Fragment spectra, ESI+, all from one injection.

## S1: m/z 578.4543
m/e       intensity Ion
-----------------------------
86.0966   10        C5H12N+
104.1071  100       C5H14NO+
125.0002  6         C2H6O4P+
184.0737  14        C5H15NO4P+
578.4546  21        precursor
Annotation: Tentatively the lipid LPC O-23:1 (C31H64NO6P, [M+H]+). (p = 0.58).

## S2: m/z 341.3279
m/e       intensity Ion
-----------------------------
81.0700   1         C6H9+
97.0761   2         C5H9N2+
114.1028  18        C5H12N3+
115.0869  5         C5H11N2O+
181.1223  2
211.2053  1         C14H27O+ (C5H14N4 lost)
281.2953  13        C18H37N2+ (CH4N2O lost)
282.2792  33        C18H36NO+ (CH5N3 lost)
324.3010  20        C19H38N3O+ (NH3 lost)
341.3276  100       precursor
Annotation: C19H41N4O+; most likely C19H40N4O as [M+H]+. No structure assigned. Class: Carboximidic acids and derivatives. (p = 0.99).
Chance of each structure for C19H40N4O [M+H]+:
- N-[4-(diaminomethylideneamino)butyl]tetradecanamide, CCCCCCCCCCCCCC(=O)NCCCCN=C(N)N 0.30
- not listed 0.70

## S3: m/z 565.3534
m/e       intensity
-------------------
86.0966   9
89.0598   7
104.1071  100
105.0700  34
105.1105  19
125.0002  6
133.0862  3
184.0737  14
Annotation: Fragments with one fitting formula: 105.0700 C8H9+, 104.1071 C5H14NO+, 89.0598 C4H9O2+, 86.0966 C5H12N+.

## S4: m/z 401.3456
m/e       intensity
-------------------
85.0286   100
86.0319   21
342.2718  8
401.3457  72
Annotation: Ion formula C23H46NO4+; adduct and structure open. What was isolated is the M+1 isotope of that ion. (p = 0.97).

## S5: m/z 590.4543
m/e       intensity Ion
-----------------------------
86.0966   9         C5H12N+
104.1071  100       C5H14NO+
125.0003  6         C2H6O4P+
184.0738  13        C5H15NO4P+
590.4545  22        precursor
Annotation: Tentatively the lipid LPC O-24:2 (C32H64NO6P, [M+H]+). (p = 0.67).

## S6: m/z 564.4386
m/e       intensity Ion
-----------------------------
86.0966   11        C5H12N+
104.1071  100       C5H14NO+
125.0002  6         C2H6O4P+
184.0737  13        C5H15NO4P+
564.4388  20        precursor
Annotation: C30H63NO6P+; most likely C30H62NO6P as [M+H]+. No structure assigned. Class: Glycerophospholipids. (p = 0.94).

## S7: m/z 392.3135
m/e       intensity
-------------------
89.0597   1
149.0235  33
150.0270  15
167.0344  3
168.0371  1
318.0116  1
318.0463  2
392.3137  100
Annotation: Ion formula C22H43NNaO3+; adduct and structure open. Another ion of the same compound would help confirm this.

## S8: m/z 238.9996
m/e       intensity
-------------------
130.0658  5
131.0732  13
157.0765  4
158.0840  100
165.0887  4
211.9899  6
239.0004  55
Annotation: Tentative composition C10H10BrN2+. What was isolated is the M+2 isotope of that ion. (p = 0.64).

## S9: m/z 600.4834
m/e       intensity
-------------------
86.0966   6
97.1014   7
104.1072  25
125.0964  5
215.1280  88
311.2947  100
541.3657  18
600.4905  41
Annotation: Candidate ion formulas, none certain: C34H66NO7+ (score 0.78, explains 77%). If C34H66NO7+: fragment formulas: 311.2947 C20H39O2+, 215.1280 C11H19O4+, 125.0964 C8H13O+, 104.1072 C5H14NO+, 97.1014 C7H13+, 86.0966 C5H12N+.

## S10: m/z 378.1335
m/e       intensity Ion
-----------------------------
158.0602  62        C10H8NO+
159.0676  3
205.0498  4         C11H9O4+ (C11H11NO lost)
220.0735  10        C12H12O4+•
330.0766  5         C20H12NO4+ (C2H8O lost)
331.0843  3
346.1077  8         C21H16NO4+ (CH4O lost)
348.0873  6         C20H14NO5+ (C2H6 lost)
360.1221  6
378.1338  100       precursor
Annotation: C22H20NO5+; most likely C22H19NO5 as [M+H]+. No structure assigned. (p = 0.81).

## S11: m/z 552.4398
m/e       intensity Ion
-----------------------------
86.0966   9         C5H12N+
104.1071  100       C5H14NO+
125.0003  5         C2H6O4P+
184.0736  16        C5H15NO4P+
552.4405  18        precursor
Annotation: Tentatively the lipid LPC O-21:0 (C29H62NO6P, [M+H]+). (p = 0.69).

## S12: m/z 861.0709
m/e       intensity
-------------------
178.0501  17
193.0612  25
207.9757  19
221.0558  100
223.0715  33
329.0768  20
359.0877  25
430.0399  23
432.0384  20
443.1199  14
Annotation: Unknown.

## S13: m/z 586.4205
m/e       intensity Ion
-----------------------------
86.0966   21        C5H12N+
104.1071  100       C5H14NO+
146.9822  7         C2H5NaO4P+
459.2849  9         C22H45NaO6P+ (C8H17N lost)
518.3595  8         C25H54NNaO6P+ (C5H8 lost)
527.3481  77        C27H53NaO6P+ (C3H9N lost)
586.4209  26        precursor
Annotation: Likely the lipid LPC O-22:1 (C30H62NO6P, [M+Na]+). (p = 0.87).

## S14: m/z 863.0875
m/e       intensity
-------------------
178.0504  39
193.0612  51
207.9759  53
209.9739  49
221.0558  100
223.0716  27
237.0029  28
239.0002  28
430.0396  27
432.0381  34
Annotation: No confident match or formula.

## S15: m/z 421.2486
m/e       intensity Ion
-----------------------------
111.0443  13        C6H7O2+
120.0446  7         C7H6NO+
163.1120  4         C11H15O+
176.1073  23        C11H14NO+
253.1337  7         C16H17N2O+ (C10H16O2 lost)
269.1648  15        C17H21N2O+ (C9H12O2 lost)
272.1279  12        C16H18NO3+ (C10H15N lost)
361.1908  4         C23H25N2O2+ (C3H8O lost)
379.2016  7         C23H27N2O3+ (C3H6 lost)
421.2489  100       precursor
Annotation: C26H33N2O3+; most likely C26H32N2O3 as [M+H]+. No structure assigned. Class: Benzene and substituted derivatives. (p = 0.80).

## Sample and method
Instrument: Q Exactive
Preparation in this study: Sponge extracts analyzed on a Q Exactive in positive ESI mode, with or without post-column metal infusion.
Material: sponge extract
Method: positive mode, no metal infusion
Project: 06102022 QE pos-mode
Tags: sponge, metal, halogen
